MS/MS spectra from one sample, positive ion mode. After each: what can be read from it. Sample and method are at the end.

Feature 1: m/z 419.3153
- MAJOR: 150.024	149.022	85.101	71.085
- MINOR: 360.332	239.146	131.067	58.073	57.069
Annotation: Composition C26H43O4+; not identified further. A better scan would help confirm this. RT = 11.4 min

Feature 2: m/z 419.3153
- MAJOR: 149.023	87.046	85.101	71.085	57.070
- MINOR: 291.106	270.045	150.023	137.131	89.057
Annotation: Ranked ion formulas (unconfirmed): C26H43O4+ (64% of fragment height). Top candidate: [M+H]+ of C26H42O4. Under C26H43O4+: main product ions: 149.023 C8H5O3+, 85.101 C6H13+, 71.085 C5H11+, 57.070 C4H9+. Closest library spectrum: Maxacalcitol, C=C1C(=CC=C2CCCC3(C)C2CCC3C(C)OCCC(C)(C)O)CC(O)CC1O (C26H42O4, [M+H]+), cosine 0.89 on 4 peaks; too weak to name it. RT = 11.3 min

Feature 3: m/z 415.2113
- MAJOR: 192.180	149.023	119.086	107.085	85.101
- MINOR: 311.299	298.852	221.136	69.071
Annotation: Tentative composition C24H31O6+. (p = 0.65). RT = 11.4 min.
Assigned peaks: 85.101 C6H13+; 107.085 C8H11+; 119.086 C9H11+; 149.023 C8H5O3+
Ranked candidates for C24H30O6 [M+H]+: Dimethyldibenzylidene sorbitol, Cc1ccc(C2OC3COC(c4ccc(C)c(C)c4)OC3C(C(O)CO)O2)cc1C, p=10%; other, p=90%

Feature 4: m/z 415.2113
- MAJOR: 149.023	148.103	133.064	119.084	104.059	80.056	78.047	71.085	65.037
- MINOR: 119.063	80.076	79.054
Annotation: Composition C24H31O6+; not identified further. RT = 11.4 min

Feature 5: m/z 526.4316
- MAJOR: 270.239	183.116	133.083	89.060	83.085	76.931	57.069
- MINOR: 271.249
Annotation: Tentative composition C27H60NO8+. (p = 0.69). RT = 11.3 min.
Assigned peaks: 57.069 C4H9+; 83.085 C6H11+; 183.116 C14H15+
Ranked candidates for C27H56O8 [M+NH4]+: CCCCCCCCCCCCCOCCOCCOCCOCCOCCOCCOCCO, p=39%; CC(C)CCCCCCCCCCOCCOCCOCCOCCOCCOCCOCCO, p=4%; other, p=57%

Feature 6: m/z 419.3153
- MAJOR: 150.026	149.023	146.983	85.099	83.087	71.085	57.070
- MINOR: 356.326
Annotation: Ranked ion formulas (unconfirmed): C26H43O4+ (55% of fragment height). Top candidate: [M+H]+ of C26H42O4. Under C26H43O4+: assigned ions: 149.023 C8H5O3+, 71.085 C5H11+, 57.070 C4H9+. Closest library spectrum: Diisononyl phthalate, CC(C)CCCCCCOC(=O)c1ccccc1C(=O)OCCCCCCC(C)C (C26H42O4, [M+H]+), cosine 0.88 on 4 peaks; too weak to name it. RT = 11.4 min

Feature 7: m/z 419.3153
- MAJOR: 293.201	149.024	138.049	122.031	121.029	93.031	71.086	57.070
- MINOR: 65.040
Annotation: Composition C26H43O4+; not identified further. A better scan would help confirm this. RT = 11.3 min

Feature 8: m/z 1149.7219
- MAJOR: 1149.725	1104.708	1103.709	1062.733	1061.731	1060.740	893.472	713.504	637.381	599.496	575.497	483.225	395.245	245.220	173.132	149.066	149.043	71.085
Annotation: By mass alone: 173.132 C13H17+, 71.085 C5H11+. Formula: undetermined. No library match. RT = 11.3 min

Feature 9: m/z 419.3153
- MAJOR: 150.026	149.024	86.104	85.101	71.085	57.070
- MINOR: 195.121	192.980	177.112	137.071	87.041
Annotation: Ranked ion formulas (unconfirmed): C26H43O4+ (63% of fragment height). Top candidate: [M+H]+ of C26H42O4. Under C26H43O4+: fragment formulas: 149.024 C8H5O3+, 85.101 C6H13+, 71.085 C5H11+, 57.070 C4H9+. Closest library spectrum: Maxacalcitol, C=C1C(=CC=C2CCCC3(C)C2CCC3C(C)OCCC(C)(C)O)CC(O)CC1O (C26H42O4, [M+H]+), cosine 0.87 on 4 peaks; too weak to name it. RT = 11.4 min

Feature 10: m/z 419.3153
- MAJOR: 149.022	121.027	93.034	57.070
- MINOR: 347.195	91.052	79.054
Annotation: Composition C26H43O4+; not identified further. A better scan would help confirm this. RT = 11.4 min

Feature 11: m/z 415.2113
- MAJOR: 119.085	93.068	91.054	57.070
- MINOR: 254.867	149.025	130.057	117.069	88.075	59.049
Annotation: Tentative composition C24H31O6+. (p = 0.65). RT = 11.4 min.
Assigned peaks: 57.070 C4H9+; 59.049 C3H7O+; 91.054 C7H7+; 119.085 C9H11+
Ranked candidates: Schizandrin, COc1cc2c(c(OC)c1OC)-c1c(cc(OC)c(OC)c1OC)CC(C)(O)C(C)C2 as [M+H-H2O]+, p=45%; CCc1ccc(C2OC3COC(c4ccc(CC)cc4)OC3C(C(O)CO)O2)cc1 as [M+H]+, p=5%; other, p=50%

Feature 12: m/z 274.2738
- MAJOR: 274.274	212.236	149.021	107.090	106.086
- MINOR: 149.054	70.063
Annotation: Composition C16H36NO2+; not identified further. RT = 11.4 min

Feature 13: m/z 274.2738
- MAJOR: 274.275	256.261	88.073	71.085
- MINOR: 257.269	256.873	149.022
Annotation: Composition C16H36NO2+; not identified further. RT = 11.3 min

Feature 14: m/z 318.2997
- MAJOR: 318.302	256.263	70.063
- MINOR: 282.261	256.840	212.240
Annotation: Ion C18H40NO3+, likely [M+H]+ of C18H39NO3; structure open. RT = 11.4 min

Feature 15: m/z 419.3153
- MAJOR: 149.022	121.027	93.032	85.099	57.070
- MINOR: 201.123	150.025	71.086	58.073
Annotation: Composition C26H43O4+; not identified further. Class: Benzene and substituted derivatives. A better scan would help confirm this. (p = 0.98). RT = 11.3 min.
Assigned peaks: 57.070 C4H9+; 71.086 C5H11+; 149.022 C8H5O3+
Ranked candidates for C26H42O4 [M+H]+: Diisononyl phthalate, CC(C)CCCCCCOC(=O)c1ccccc1C(=O)OCCCCCCC(C)C, p=29%; Dinonyl phthalate, CCCCCCCCCOC(=O)c1ccccc1C(=O)OCCCCCCCCC, p=5%; Octyl decyl phthalate, CCCCCCCCCCOC(=O)c1ccccc1C(=O)OCCCCCCCC, p=3%; other, p=63%

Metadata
Sample origin: Tunicata
Mass spectrometer: 6545 Q-TOF LC/MS
Preparation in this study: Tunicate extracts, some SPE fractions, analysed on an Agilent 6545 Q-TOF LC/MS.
Method: Agilent 6545 Q-TOF LC/MS
Material: tunicate
Title: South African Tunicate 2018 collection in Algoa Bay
